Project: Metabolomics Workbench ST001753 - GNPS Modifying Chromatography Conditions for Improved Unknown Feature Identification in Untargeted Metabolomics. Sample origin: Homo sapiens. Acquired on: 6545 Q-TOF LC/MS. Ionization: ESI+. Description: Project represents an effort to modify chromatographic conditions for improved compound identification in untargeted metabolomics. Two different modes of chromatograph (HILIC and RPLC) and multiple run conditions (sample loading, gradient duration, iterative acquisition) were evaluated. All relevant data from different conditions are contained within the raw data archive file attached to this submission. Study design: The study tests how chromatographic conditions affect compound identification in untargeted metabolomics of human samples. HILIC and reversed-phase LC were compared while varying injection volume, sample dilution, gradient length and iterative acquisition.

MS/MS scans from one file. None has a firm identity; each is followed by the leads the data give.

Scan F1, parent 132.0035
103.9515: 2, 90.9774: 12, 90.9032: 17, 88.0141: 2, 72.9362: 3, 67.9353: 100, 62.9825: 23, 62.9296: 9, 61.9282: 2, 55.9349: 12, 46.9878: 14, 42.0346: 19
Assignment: Likely inorganic or metal-containing ion. Confidence 0.80.

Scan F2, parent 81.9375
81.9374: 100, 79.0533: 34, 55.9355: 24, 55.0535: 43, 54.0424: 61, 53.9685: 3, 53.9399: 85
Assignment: Unassigned.

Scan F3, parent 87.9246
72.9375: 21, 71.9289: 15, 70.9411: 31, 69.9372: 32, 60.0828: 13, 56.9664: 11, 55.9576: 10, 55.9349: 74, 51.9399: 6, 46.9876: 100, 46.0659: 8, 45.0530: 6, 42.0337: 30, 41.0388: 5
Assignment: Likely inorganic or metal-containing ion. Confidence 0.80.

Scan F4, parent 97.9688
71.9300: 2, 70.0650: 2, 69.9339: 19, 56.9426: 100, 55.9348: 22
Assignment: Likely inorganic or metal-containing ion. Confidence 0.80.

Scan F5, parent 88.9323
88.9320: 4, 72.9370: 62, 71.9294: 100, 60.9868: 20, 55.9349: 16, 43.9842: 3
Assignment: Likely inorganic or metal-containing ion. Confidence 0.80.

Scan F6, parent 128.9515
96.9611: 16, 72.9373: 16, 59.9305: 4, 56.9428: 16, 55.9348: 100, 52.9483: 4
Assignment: Likely inorganic or metal-containing ion. Confidence 0.80.

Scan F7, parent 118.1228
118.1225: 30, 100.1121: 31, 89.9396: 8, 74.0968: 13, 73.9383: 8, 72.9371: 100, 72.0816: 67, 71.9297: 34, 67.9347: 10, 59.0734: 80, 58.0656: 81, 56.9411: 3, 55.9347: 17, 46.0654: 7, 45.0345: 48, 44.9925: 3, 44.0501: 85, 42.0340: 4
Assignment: The ion is C6H16NO+. Likely class: Organonitrogen compounds. Confidence 1.00.
Peak formulas, by exact mass: 44.0501: C2H6N+ loss of C4H10O; 46.0654: C2H8N+ loss of C4H8O; 58.0656: C3H8N+ loss of C3H8O; 72.0816: C4H10N+ loss of C2H6O; 74.0968: C4H12N+ loss of C2H4O; 100.1121: C6H14N+ loss of H2O; 118.1225: precursor

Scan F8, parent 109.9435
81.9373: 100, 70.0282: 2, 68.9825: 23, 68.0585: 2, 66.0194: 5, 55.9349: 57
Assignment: Likely inorganic or metal-containing ion. Confidence 0.80.
